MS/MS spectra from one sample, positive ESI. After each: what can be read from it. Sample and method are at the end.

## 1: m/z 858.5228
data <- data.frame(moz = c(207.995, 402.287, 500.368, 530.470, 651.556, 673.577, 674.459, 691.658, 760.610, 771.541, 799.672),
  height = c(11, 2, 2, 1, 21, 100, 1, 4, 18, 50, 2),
  label = c(NA, NA, NA, NA, "C40H75O6+", "C43H77O5+", NA, NA, NA, NA, NA))
ID: Likely formula C46H78NO10P ([M+Na]+, ion C46H78NNaO10P+). Class: Glycerophospholipids. This scan alone may not settle the call. Retention 59.2 min.

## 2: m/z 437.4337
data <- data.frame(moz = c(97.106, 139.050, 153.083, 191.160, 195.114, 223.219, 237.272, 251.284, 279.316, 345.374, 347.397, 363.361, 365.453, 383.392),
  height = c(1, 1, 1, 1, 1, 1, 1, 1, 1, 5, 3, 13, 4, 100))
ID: Best ion formula, uncertain: C29H57O2+. This ion alone may not settle the call. Retention 59.3 min.

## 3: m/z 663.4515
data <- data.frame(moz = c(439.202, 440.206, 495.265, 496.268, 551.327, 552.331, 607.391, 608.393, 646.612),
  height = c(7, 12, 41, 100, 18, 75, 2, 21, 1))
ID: [M+H]+ of C42H63O4P, probably Tris(2,4-di-tert-butylphenyl)phosphate, CC(C)(C)c1ccc(OP(=O)(Oc2ccc(C(C)(C)C)cc2C(C)(C)C)Oc2ccc(C(C)(C)C)cc2C(C)(C)C)c(C(C)(C)C)c1. Much of the strong signal is not assigned to this ion. Retention 59.3 min.

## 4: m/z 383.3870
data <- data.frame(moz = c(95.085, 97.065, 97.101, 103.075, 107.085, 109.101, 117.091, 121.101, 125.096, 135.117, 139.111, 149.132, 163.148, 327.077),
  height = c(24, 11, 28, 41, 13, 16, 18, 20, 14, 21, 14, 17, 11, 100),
  label = c("C7H11+", "C6H9O+", "C7H13+", "C5H11O2+", "C8H11+", "C8H13+", "C6H13O2+", "C9H13+", "C8H13O+", "C10H15+", "C9H15O+", "C11H17+", "C12H19+", NA))
ID: Likely formula C25H50O2 ([M+H]+, ion C25H51O2+). Class: Fatty Acyls. Retention 59.3 min.
Structure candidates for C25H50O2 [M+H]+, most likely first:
- Methyl tetracosanoate, CCCCCCCCCCCCCCCCCCCCCCCC(=O)OC, p=0.38
- other, p=0.62

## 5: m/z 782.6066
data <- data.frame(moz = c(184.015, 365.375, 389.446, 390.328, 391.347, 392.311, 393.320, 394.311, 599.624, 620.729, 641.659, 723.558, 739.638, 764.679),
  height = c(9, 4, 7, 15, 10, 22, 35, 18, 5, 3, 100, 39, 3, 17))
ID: Best ion formula, uncertain: C45H85NO7P+. This scan alone may not settle the call. Retention 59.4 min.

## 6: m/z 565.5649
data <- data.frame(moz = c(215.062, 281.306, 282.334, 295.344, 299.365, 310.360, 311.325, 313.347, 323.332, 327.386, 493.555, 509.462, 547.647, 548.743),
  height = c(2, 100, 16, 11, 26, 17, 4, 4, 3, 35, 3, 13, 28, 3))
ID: Composition C36H73N2O2+; not identified further. This scan alone may not settle the call. Retention 59.5 min.

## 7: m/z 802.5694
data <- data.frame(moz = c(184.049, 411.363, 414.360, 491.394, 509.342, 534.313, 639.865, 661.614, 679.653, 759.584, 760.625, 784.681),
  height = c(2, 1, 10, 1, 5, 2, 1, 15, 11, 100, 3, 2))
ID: Composition C45H82NNaO7P+; not identified further. This ion alone may not settle the call. Much of the strong signal is not assigned to this ion. Retention 59.6 min.

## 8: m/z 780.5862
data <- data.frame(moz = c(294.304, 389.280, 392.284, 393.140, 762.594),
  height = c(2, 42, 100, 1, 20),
  label = c(NA, "C21H42O4P+", NA, NA, NA))
ID: Best ion formula, uncertain: C45H83NO7P+. Class: Glycerophospholipids. Retention 59.7 min.

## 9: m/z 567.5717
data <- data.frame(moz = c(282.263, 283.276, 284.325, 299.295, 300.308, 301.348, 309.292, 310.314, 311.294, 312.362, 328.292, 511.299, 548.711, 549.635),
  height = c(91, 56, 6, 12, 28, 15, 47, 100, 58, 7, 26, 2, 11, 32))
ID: Best ion formula, uncertain: C36H73N2O2+. What was isolated is the M+2 isotope of that ion. Retention 59.9 min.

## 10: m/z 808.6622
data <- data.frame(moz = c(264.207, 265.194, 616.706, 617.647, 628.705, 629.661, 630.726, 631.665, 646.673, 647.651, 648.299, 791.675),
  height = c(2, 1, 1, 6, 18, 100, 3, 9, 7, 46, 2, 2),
  label = c(NA, NA, NA, NA, NA, "C44H85O+", NA, NA, NA, NA, NA, NA))
ID: Composition C48H90NO8+; not identified further. Class: Sphingolipids. This scan alone may not settle the call. Retention 60.1 min.

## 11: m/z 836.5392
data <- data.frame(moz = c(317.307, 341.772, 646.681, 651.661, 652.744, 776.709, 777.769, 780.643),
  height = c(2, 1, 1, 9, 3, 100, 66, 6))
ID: Composition C46H79NO10P+; not identified further. This scan alone may not settle the call. Much of the strong signal is not assigned to this ion. Retention 60.1 min.

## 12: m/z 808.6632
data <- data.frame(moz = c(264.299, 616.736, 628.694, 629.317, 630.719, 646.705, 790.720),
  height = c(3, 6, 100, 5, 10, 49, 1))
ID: Composition C48H90NO8+; not identified further. This scan alone may not settle the call. Retention 60.2 min.

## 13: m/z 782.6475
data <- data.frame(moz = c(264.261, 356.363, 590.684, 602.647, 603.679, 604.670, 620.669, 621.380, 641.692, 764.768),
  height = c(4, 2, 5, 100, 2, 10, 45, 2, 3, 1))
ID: Best ion formula, uncertain: C46H88NO8+. This scan alone may not settle the call. Retention 60.3 min.

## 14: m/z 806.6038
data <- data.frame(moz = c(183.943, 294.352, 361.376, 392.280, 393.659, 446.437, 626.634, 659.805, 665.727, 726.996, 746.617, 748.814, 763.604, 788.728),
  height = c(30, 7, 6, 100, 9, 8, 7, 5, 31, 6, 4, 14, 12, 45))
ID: Tentatively the lipid PE 42:4 (C47H86NO8P, [M+H-H2O]+). Retention 60.5 min.

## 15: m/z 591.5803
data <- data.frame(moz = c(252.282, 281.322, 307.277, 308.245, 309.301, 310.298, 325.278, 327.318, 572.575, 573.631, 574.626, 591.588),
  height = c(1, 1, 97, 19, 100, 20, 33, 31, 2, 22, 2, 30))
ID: Composition C38H75N2O2+; not identified further. This scan alone may not settle the call. Retention 60.6 min.

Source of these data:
Organism or sample type: Mus musculus
Instrument: LTQ Orbitrap Velos
Study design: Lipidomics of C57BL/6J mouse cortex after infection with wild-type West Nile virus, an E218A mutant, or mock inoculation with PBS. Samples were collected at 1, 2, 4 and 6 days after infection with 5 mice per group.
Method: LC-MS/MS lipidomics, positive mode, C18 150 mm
Extract: MPLEx chloroform/methanol, lipid phase
Time: 1 days
Treatment: mock (PBS)
Material: brain cortex
Strain: C57BL/6J
Title: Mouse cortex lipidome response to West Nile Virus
